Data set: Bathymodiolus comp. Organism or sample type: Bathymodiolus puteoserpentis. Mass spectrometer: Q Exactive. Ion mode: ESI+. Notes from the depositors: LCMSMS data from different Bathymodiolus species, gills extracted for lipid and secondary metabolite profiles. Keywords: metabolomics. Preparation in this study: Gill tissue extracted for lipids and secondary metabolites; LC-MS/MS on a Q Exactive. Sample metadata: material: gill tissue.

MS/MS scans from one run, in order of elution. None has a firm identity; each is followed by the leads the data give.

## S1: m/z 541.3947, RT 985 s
57.034 9 C3H5O+
59.050 100 C3H7O+
66.884 21
71.086 4 C5H11+
71.099 2
85.102 4
89.060 8 C4H9O2+
99.044 2
101.060 15 C5H9O2+
104.107 5
114.057 2
115.076 2
117.091 23 C6H13O2+
133.086 3
146.982 3
184.073 23 C9H12O4+•
274.954 3
494.665 3
Result: [M+H]+ of C27H56O10; probably PPG (9), CC(O)COC(C)COC(C)COC(C)COC(C)COC(C)COC(C)COC(C)COC(C)CO or a near isomer. Likely class: Organooxygen compounds.
Candidates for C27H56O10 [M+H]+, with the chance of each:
PPG (9), CC(O)COC(C)COC(C)COC(C)COC(C)COC(C)COC(C)COC(C)COC(C)CO 0.44
not listed 0.56

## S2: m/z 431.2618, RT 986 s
59.050 1 C3H7O+
87.045 1
90.977 1
91.058 3
91.925 1
98.985 22
131.166 1
133.087 1
139.016 1
208.953 2
210.950 1
361.028 2
431.262 100 C20H40NaO8+ precursor
Result: C20H40NaO8+; most likely C20H40O8 as [M+Na]+. No structure assigned. Likely class: Carboxylic acids and derivatives. Another ion of the same compound would help confirm this.

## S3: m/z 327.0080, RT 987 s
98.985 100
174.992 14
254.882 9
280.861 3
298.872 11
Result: Ion formula probably C9H19Cl3O4P+.

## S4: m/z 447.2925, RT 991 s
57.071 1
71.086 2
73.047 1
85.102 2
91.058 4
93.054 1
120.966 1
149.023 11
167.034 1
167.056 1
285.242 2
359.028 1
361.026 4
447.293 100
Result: Ion formula C21H44NaO8+; adduct and structure open. Another ion of the same compound would help confirm this.

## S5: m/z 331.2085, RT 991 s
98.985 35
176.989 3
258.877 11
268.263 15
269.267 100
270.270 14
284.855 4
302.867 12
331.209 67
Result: Ion formula probably C15H32NaO6+. Another ion of the same compound would help confirm this. Much of the strong signal is not assigned to this ion.

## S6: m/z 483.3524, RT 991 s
57.034 7 C3H5O+
59.050 100 C3H7O+
89.060 4 C4H9O2+
101.060 17 C5H9O2+
115.076 4 C6H11O2+
117.091 23 C6H13O2+
133.086 5 C6H13O3+
311.259 2
Result: [M+H]+ of C24H50O9; best candidate, uncertain: PPG (8), CC(O)COC(C)COC(C)COC(C)COC(C)COC(C)COC(C)COC(C)CO. Likely class: Organooxygen compounds.
Candidates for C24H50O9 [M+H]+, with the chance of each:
PPG (8), CC(O)COC(C)COC(C)COC(C)COC(C)COC(C)COC(C)COC(C)CO 0.58
not listed 0.42

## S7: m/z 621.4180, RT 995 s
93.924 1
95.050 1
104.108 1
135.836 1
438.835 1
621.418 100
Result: Ion formula C30H62NaO11+; adduct and structure open. Another ion of the same compound would help confirm this.

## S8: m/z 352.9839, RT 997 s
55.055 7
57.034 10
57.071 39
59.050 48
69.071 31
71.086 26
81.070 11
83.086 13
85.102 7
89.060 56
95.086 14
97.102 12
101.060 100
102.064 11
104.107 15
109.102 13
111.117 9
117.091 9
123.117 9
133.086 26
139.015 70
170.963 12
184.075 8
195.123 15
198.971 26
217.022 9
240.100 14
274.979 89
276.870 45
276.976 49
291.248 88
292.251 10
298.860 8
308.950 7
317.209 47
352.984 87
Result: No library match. No confident formula. Low-mass fragments fit 123.117 C9H15+, 117.091 C6H13O2+, 111.117 C8H15+, 109.102 C8H13+, 104.107 C5H14NO+, 101.060 C5H9O2+, 97.102 C7H13+, 95.086 C7H11+, 89.060 C4H9O2+, 85.102 C6H13+, 83.086 C6H11+, 81.070 C6H9+, 71.086 C5H11+, 69.071 C5H9+, 57.034 C3H5O+.

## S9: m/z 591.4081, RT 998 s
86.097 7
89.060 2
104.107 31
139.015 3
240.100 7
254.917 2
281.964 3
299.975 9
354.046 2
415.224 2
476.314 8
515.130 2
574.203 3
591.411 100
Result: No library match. No confident formula. Low-mass fragments fit 104.107 C5H14NO+, 89.060 C4H9O2+, 86.097 C5H12N+.

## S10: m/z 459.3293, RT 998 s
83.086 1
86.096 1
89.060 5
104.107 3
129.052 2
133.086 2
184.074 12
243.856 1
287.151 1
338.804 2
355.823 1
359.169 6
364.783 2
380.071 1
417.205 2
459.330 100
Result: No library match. No confident formula. Low-mass fragments fit 133.086 C6H13O3+, 104.107 C5H14NO+, 89.060 C4H9O2+.

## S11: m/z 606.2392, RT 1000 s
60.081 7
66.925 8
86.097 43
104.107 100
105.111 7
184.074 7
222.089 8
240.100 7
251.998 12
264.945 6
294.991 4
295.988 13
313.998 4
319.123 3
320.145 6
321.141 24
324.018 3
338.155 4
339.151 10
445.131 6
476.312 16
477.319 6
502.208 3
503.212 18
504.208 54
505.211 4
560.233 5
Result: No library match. No confident formula. Low-mass fragments fit 104.107 C5H14NO+, 86.097 C5H12N+, 60.081 C3H10N+.

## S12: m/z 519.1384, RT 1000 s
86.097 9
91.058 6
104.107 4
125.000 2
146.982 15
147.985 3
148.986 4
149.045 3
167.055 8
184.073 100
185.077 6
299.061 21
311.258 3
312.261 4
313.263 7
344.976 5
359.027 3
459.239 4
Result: Likely metal adduct ion.

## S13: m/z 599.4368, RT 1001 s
57.034 4 C3H5O+
59.050 100 C3H7O+
89.060 14 C4H9O2+
97.065 2
101.060 14 C5H9O2+
104.108 5
115.076 4
117.091 26 C6H13O2+
133.086 3
208.120 2
248.985 4
308.056 4
370.273 3
Result: Tentatively CC(O)COC(C)COC(C)COC(C)COC(C)COCC(C)OCC(C)OCC(C)OCC(C)OCC(C)O or a related isomer (C30H62O11, [M+H]+).
Candidates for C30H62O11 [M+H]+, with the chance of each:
PPG (10), CC(O)COC(C)COC(C)COC(C)COC(C)COC(C)COC(C)COC(C)COC(C)COC(C)CO 0.30
CC(O)COC(C)COC(C)COC(C)COC(C)COCC(C)OCC(C)OCC(C)OCC(C)OCC(C)O 0.13
not listed 0.57

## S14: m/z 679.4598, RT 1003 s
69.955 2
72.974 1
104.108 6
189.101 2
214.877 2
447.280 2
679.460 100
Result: Ion formula C33H68NaO12+; adduct and structure open. Another ion of the same compound would help confirm this.

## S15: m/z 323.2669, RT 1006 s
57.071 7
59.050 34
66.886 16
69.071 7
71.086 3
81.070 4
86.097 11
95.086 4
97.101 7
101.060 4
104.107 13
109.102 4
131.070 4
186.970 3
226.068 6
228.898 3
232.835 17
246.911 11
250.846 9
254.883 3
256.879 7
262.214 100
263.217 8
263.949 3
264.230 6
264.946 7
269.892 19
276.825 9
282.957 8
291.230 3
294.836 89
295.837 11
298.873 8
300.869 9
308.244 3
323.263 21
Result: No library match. No confident formula. Low-mass fragments fit 104.107 C5H14NO+, 97.101 C7H13+, 86.097 C5H12N+, 69.071 C5H9+.
